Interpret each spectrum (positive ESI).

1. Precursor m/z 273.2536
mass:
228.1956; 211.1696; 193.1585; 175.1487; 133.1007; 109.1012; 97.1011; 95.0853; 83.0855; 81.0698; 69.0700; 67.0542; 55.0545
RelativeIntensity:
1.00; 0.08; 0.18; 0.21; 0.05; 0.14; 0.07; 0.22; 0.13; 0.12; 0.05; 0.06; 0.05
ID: Formula candidates: C15H33N2O2+ 0.71. Top candidate: [M+H]+ of C15H32N2O2. Under C15H33N2O2+: peaks explained: 228.1956 C13H26NO2+, 133.1007 C10H13+, 109.1012 C8H13+, 97.1011 C7H13+, 95.0853 C7H11+, 83.0855 C6H11+, 81.0698 C6H9+, 69.0700 C5H9+, 67.0542 C5H7+, 55.0545 C4H7+. Neutral losses: C2H7N to 228.1956. Observed at 5.9 min.

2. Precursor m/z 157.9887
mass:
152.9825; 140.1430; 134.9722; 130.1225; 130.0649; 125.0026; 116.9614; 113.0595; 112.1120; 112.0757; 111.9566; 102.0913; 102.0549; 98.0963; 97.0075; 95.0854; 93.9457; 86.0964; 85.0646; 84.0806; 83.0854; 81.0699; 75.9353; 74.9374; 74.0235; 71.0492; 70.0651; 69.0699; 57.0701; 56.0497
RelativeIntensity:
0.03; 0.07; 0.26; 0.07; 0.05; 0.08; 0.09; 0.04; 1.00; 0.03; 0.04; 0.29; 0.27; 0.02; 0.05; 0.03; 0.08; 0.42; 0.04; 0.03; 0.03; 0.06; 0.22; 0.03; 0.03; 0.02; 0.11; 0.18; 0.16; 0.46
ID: Unassigned. Observed at 6.1 min.

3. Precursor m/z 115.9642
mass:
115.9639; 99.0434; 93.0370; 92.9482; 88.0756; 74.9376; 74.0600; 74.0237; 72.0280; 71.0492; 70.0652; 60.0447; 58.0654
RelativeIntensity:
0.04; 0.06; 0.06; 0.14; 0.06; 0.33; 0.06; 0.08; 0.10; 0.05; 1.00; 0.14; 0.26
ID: Unassigned. Observed at 6.2 min.

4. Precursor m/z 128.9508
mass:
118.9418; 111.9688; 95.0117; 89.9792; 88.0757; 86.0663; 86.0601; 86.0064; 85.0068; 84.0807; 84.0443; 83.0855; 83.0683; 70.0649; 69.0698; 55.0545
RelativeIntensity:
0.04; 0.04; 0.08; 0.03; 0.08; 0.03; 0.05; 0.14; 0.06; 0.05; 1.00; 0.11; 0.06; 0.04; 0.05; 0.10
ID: Unassigned. Observed at 5.9 min.

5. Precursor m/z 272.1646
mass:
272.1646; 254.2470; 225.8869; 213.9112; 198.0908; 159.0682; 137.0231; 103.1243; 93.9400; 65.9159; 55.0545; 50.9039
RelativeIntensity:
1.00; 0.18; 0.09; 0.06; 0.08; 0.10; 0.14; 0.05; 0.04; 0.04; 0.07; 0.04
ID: Best ion formula, uncertain: C17H22NO2+. A better scan would help confirm this. Observed at 6.2 min.

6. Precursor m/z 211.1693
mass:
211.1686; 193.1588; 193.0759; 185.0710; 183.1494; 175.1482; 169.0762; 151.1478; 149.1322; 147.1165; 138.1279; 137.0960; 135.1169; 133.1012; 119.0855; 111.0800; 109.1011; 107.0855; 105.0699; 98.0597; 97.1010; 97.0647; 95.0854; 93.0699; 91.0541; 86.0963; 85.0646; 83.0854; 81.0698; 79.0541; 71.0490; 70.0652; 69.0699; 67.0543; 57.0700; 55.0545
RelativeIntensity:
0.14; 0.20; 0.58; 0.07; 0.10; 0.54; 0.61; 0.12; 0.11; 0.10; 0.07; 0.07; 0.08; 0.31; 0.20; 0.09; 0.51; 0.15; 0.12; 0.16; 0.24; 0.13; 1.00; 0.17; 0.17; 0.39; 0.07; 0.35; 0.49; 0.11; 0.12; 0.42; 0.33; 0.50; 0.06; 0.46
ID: Neutral losses: H2O to 193.1588, 2 H2O to 175.1482, C2H4O2 to 151.1478. By mass alone: 151.1478 C11H19+, 149.1322 C11H17+, 138.1279 C9H16N+, 137.0960 C9H13O+, 135.1169 C10H15+, 111.0800 C7H11O+, 109.1011 C8H13+, 107.0855 C8H11+, 97.1010 C7H13+, 97.0647 C6H9O+, 95.0854 C7H11+, 93.0699 C7H9+, 85.0646 C5H9O+, 83.0854 C6H11+, 81.0698 C6H9+, 79.0541 C6H7+, 71.0490 C4H7O+, 69.0699 C5H9+, 67.0543 C5H7+, 57.0700 C4H9+, 55.0545 C4H7+. Observed at 5.9 min.

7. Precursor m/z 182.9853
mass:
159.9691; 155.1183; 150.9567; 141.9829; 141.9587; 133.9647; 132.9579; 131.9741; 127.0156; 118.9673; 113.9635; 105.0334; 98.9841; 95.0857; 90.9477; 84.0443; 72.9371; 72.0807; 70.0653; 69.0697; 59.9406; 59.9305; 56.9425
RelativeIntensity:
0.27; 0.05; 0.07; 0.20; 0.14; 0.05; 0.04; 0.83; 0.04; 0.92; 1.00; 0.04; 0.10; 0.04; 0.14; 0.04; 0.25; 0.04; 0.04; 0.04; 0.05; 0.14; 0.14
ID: Likely inorganic or metal-containing ion. (p = 0.80). Observed at 5.9 min.

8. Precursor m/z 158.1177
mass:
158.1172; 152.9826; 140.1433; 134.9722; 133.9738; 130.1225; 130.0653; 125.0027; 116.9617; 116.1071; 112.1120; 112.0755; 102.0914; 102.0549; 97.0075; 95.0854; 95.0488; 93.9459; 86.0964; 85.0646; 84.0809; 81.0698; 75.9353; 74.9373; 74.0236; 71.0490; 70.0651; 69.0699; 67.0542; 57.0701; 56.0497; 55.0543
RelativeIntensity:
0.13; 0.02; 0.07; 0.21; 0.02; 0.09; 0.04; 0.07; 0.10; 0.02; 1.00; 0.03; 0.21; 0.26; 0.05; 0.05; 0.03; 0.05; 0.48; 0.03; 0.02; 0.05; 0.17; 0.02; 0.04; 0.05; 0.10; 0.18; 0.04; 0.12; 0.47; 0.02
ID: Likely formula C8H15NO2 ([M+H]+, ion C8H16NO2+). (p = 0.80). Observed at 6.2 min.
Peaks: 56.0497: C3H6N+ | 57.0701: C4H9+ | 69.0699: C5H9+ | 70.0651: C4H8N+ | 71.0490: C4H7O+ | 81.0698: C6H9+ | 86.0964: C5H12N+ | 95.0854: C7H11+ | 102.0549: C4H8NO2+ | 102.0914: C5H12NO+ | 112.1120: C7H14N+ | 130.1225: C7H16NO+ | 158.1172: C8H16NO2+ precursor

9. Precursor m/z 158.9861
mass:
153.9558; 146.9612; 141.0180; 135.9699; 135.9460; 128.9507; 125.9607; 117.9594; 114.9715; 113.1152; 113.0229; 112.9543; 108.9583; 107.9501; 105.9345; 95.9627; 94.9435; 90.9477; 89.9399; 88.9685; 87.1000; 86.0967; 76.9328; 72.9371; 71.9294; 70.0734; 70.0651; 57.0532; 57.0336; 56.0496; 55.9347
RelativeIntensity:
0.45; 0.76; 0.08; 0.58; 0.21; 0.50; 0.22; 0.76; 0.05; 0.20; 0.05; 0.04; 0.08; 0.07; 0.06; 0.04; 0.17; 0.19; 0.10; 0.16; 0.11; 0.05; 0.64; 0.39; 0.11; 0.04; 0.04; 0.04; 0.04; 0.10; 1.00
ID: Likely inorganic or metal-containing ion. (p = 0.80). Observed at 6.1 min.

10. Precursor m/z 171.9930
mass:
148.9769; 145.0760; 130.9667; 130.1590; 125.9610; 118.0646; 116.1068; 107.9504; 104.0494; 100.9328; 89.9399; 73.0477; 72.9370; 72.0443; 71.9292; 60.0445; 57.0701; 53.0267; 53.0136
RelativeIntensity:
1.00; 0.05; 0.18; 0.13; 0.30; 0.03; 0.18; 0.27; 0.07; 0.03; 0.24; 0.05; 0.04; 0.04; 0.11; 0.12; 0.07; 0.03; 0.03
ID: Likely inorganic or metal-containing ion. (p = 0.80). Observed at 6.2 min.

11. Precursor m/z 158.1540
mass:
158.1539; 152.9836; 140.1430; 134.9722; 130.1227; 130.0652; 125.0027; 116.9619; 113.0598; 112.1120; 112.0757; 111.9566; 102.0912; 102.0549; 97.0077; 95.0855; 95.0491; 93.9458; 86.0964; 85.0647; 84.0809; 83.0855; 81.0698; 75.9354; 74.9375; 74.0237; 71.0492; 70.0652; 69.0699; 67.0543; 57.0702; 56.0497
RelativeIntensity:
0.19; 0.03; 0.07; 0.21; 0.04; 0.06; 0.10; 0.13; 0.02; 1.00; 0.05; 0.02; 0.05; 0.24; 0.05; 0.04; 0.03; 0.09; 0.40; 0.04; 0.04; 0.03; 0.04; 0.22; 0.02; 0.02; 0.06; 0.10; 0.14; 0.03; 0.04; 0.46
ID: Likely formula C9H19NO ([M+H]+, ion C9H20NO+). (p = 0.85). Observed at 6.0 min.
Peaks: 56.0497: C3H6N+ | 57.0702: C4H9+ | 69.0699: C5H9+ | 70.0652: C4H8N+ | 71.0492: C4H7O+ | 81.0698: C6H9+ | 86.0964: C5H12N+ | 102.0912: C5H12NO+ | 112.1120: C7H14N+ | 130.1227: C7H16NO+ | 140.1430: C9H18N+ | 158.1539: C9H20NO+ precursor

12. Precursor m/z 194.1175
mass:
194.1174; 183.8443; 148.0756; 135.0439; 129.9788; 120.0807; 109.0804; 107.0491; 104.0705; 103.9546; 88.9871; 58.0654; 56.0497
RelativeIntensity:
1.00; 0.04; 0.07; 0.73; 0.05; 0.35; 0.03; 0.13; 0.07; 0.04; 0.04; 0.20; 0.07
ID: Tentatively (4-carboxyphenyl)methyl-trimethylazanium, C[N+](C)(C)Cc1ccc(C(=O)O)cc1 (C11H16NO2, [M]+). (p = 0.54). Observed at 6.0 min.
Peaks: 56.0497: C3H6N+ | 58.0654: C3H8N+ | 104.0705: C4H10NO2+ | 107.0491: C7H7O+ | 120.0807: C8H10N+ | 135.0439: C8H7O2+ | 148.0756: C9H10NO+ | 194.1174: C11H16NO2+ precursor
Ranked candidates for C11H16NO2 [M]+: (4-carboxyphenyl)methyl-trimethylazanium, C[N+](C)(C)Cc1ccc(C(=O)O)cc1: 0.54 | (3-carboxyphenyl)methyl-trimethylazanium, C[N+](C)(C)Cc1cccc(C(=O)O)c1: 0.06 | none of these: 0.40

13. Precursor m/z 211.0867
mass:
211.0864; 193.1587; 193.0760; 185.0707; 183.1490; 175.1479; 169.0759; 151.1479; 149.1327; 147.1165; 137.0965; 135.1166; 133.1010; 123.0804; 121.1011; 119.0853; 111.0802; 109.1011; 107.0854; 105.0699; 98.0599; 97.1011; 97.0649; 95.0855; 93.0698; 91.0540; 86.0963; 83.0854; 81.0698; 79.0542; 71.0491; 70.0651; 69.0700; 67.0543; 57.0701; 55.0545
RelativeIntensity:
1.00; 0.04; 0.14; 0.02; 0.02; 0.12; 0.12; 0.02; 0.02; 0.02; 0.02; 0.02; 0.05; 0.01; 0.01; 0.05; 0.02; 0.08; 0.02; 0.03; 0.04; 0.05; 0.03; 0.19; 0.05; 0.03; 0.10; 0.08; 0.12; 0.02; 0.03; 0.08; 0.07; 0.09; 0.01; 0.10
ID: The ion is C13H11N2O+. Observed at 5.9 min.

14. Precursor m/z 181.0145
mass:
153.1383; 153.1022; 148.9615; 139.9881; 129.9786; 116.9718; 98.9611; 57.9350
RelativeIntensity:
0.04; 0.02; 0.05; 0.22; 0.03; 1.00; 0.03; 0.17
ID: Likely inorganic or metal-containing ion. (p = 0.80). Observed at 6.0 min.

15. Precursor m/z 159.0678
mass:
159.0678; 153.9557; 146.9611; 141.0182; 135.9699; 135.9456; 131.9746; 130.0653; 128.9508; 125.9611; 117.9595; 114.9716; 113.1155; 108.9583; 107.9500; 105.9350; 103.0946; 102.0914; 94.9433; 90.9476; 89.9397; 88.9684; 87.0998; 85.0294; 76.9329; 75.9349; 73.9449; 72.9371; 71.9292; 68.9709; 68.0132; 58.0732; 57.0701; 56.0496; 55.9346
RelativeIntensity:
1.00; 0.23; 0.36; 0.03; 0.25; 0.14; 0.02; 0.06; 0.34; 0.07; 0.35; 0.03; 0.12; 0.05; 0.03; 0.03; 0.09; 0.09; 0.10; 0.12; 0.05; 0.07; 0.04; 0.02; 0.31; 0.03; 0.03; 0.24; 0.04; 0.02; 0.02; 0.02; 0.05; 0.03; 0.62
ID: Likely inorganic or metal-containing ion. (p = 0.80). Observed at 6.0 min.

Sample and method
Organism or sample type: Pseudomonas aeruginosa
Mass spectrometer: Q Exactive
Study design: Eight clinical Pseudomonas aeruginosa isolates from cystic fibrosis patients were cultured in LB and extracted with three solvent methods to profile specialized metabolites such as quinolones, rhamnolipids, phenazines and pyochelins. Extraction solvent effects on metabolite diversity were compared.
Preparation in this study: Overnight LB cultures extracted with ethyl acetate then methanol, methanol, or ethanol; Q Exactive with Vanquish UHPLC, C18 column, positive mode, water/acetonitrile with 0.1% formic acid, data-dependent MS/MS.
This injection: extract: ethanol; health: cystic fibrosis clinical isolate; material: culture; medium: Lysogeny Broth (LB); strain: isolate VVP10
Dataset: P aeruginosa specialized metabolome
Tags: cystic fibrosis, pseudomonas
